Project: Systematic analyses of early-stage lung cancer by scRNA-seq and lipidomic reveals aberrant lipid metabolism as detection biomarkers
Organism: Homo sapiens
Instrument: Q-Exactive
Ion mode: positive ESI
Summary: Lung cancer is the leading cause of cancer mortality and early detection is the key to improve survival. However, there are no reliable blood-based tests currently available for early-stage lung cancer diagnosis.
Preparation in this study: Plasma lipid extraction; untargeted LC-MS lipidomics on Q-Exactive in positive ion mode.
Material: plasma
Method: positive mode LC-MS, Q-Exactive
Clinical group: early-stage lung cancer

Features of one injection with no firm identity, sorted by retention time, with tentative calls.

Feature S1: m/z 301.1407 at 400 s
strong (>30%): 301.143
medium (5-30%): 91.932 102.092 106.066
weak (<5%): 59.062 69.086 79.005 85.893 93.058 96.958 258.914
By mass alone: 106.066 C7H8N+, 59.062 C2H7N2+. No confident formula. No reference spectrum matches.

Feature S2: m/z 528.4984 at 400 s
strong (>30%): 57.071 [C4H9+] 59.061 71.086 [C5H11+] 85.102 [C6H13+] 101.060 [C5H9O2+] 111.044 [C6H7O2+] 129.055 [C6H9O3+] 147.065 [C6H11O4+] 311.258
medium (5-30%): 55.055 [C4H7+] 73.029 [C3H5O2+] 83.050 [C5H7O+] 89.060 91.929 91.935 99.118 [C7H15+] 329.269 [C19H37O4+] 511.477 [C32H63O4+]
weak (<5%): 83.086 [C6H11+] 88.113 97.102 [C7H13+] 113.133
C32H66NO4+; most likely C32H62O4 as [M+NH4]+. No structure assigned. Likely class: Fatty Acyls.
Possible structures for C32H62O4 [M+NH4]+ (probability): 16% bis(11-methyldodecyl) hexanedioate, CC(C)CCCCCCCCCCOC(=O)CCCCC(=O)OCCCCCCCCCCC(C)C; 12% ditridecyl hexanedioate, CCCCCCCCCCCCCOC(=O)CCCCC(=O)OCCCCCCCCCCCCC; 72% not listed

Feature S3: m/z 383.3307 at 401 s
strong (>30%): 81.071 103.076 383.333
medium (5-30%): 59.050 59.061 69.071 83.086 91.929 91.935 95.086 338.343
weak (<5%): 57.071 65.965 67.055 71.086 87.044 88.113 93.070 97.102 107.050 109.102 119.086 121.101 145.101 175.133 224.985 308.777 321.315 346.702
Composition C27H43O+; not identified further. This scan alone may not settle the call.

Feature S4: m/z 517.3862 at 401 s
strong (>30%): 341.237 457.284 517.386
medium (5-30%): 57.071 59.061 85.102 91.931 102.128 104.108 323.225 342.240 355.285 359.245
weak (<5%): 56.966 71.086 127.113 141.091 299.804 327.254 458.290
By mass alone: 104.108 C5H14NO+, 102.128 C6H16N+, 85.102 C6H13+, 71.086 C5H11+, 59.061 C2H7N2+, 57.071 C4H9+. No confident formula. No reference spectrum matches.

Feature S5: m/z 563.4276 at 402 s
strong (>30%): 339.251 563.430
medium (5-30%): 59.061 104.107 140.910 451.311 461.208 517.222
By mass alone: 104.107 C5H14NO+, 59.061 C2H7N2+. Possible markers: 104.107 (choline). No confident formula. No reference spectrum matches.

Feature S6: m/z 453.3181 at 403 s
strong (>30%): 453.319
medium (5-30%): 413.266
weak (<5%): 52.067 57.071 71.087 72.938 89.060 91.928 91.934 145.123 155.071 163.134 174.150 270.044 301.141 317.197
Ion formula probably C24H46NaO6+. This scan alone may not settle the call.

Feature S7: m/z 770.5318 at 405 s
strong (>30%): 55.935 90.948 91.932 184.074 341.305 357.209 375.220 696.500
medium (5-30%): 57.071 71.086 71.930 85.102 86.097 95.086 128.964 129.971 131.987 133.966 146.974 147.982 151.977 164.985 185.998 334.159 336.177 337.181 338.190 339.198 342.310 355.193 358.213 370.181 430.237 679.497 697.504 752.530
By mass alone: 95.086 C7H11+, 86.097 C5H12N+, 85.102 C6H13+, 71.086 C5H11+, 57.071 C4H9+. No confident formula. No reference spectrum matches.

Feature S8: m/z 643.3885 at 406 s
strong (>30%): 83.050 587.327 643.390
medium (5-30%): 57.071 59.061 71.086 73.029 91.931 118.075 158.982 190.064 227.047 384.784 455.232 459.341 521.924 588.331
Neutral losses: C4H8 to 587.327. By mass alone: 73.029 C3H5O2+, 71.086 C5H11+, 59.061 C2H7N2+, 57.071 C4H9+. No confident formula. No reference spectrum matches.

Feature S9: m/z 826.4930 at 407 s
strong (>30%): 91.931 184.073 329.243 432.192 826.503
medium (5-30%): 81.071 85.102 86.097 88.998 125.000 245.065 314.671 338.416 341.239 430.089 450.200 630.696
By mass alone: 86.097 C5H12N+, 85.102 C6H13+, 81.071 C6H9+. No confident formula. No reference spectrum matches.

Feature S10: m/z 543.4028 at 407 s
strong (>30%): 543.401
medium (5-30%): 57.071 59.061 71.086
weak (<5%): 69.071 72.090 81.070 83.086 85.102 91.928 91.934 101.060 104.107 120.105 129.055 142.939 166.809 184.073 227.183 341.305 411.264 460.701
Ion formula probably C32H56NaO5+. Another ion of the same compound would help confirm this.

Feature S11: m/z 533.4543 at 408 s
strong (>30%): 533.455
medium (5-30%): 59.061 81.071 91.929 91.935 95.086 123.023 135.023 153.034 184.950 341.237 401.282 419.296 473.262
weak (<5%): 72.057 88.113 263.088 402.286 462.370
Composition C32H62NaO4+; not identified further. Another ion of the same compound would help confirm this.

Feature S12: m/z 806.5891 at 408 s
strong (>30%): 184.074 [C5H15NO4P+]
medium (5-30%): 86.097 [C5H12N+] 125.000 [C2H6O4P+]
weak (<5%): 60.082 185.077 341.307 [C21H41O3+] 447.251 756.561
A weak lead: PC 35:1;O2, C43H84NO10P, [M+H]+.

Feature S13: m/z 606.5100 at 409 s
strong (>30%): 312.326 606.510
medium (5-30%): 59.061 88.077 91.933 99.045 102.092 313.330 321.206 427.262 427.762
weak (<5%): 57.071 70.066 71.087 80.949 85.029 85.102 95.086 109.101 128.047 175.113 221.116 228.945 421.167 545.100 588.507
By mass alone: 88.077 C4H10NO+, 70.066 C4H8N+, 59.061 C2H7N2+, 57.071 C4H9+. No confident formula. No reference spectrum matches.

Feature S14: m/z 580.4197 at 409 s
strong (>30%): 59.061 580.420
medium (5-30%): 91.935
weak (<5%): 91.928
Composition C31H59NNaO7+; not identified further. Another ion of the same compound would help confirm this. Some main peaks are unassigned, so the spectrum may be mixed.

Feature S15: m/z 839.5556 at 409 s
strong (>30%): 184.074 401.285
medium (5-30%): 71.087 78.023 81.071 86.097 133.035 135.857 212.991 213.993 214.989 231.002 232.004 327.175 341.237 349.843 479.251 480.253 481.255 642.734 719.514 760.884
By mass alone: 86.097 C5H12N+, 81.071 C6H9+, 71.087 C5H11+. No confident formula. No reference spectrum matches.

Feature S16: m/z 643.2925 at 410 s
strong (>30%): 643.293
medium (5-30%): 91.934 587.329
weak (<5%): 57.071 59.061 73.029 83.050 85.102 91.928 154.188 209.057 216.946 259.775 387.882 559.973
Ion formula probably C33H50NaO7P2+. Another ion of the same compound would help confirm this.
